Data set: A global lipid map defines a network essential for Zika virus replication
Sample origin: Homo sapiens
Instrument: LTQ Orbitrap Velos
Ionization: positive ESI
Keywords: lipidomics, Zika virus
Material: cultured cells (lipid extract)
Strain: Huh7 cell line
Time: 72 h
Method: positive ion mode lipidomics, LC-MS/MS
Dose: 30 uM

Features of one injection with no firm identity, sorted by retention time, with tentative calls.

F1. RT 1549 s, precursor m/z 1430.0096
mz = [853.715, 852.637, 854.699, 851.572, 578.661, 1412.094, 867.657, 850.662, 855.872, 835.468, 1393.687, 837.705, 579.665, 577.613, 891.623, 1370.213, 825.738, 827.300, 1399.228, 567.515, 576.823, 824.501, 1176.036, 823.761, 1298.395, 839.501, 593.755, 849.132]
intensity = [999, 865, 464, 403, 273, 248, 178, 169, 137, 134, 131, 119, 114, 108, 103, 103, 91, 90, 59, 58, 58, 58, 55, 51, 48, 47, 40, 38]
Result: Tentative composition C79H147O17P2+. This ion alone may not settle the call. Some main peaks are unassigned, so the spectrum may be mixed.

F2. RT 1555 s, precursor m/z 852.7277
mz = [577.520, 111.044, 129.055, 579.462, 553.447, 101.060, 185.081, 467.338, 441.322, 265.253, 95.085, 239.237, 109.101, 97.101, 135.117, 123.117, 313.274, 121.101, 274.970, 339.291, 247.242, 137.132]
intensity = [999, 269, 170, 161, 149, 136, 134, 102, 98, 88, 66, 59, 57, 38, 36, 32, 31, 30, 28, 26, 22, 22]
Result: Tentative composition C51H98NO8+.
Assigned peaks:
  95.085 = C7H11+
  101.060 = C5H9O2+
  109.101 = C8H13+
  111.044 = C6H7O2+
  129.055 = C6H9O3+
  185.081 = C9H13O4+
  239.237 = C16H31O+
  265.253 = C18H33O+
  441.322 = C25H45O6+
  467.338 = C27H47O6+
  553.447 = C33H61O6+
  577.520 = C37H69O4+
  579.462 = C35H63O6+

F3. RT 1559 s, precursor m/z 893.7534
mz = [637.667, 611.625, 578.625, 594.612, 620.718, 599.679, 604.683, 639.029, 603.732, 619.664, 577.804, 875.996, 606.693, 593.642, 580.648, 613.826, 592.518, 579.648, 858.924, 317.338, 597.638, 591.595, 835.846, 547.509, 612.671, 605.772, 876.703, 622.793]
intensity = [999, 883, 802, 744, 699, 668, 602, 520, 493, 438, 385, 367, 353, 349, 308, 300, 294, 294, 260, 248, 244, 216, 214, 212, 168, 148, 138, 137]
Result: The ion is C53H101N2O8+. This ion alone may not settle the call.

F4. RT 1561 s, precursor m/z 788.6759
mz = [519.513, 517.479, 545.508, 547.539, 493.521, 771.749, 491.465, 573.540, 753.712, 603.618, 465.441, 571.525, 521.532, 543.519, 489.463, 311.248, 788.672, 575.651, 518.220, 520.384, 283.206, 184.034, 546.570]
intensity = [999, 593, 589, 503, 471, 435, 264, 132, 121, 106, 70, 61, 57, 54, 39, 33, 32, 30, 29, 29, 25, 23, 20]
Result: Tentative composition C49H90NO6+.

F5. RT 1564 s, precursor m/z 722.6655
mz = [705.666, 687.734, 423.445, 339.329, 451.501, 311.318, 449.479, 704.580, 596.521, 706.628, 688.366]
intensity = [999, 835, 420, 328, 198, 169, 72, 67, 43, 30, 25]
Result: Tentative composition C45H88NO5+. Estimated probability 0.66.

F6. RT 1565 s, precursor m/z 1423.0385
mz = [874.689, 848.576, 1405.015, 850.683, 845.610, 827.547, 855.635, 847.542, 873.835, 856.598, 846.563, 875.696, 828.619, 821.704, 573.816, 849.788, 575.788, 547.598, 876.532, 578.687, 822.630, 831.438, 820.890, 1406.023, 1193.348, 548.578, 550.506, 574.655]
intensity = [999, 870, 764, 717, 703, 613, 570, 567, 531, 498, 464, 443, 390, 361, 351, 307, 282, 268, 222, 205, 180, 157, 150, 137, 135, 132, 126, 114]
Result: Tentative composition C77H150NO17P2+. Some main peaks are unassigned, so the spectrum may be mixed.

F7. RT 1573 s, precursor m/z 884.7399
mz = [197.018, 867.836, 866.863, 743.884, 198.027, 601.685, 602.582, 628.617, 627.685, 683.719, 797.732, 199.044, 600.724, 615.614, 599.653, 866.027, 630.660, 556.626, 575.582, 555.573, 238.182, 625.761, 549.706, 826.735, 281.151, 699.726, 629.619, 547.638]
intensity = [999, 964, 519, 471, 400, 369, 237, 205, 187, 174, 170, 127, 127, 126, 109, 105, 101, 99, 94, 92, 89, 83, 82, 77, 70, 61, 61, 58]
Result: Tentative composition C59H96NO4+. What was isolated is the M+2 isotope of that ion.

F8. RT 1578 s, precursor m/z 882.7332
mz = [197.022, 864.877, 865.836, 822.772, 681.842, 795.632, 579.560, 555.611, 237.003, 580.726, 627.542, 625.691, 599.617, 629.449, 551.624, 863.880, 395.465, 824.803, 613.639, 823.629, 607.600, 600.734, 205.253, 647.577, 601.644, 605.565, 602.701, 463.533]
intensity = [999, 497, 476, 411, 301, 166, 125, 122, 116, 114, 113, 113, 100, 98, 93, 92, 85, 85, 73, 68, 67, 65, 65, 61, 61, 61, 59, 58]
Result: The ion is C59H96NO4+. A better scan would help confirm this.
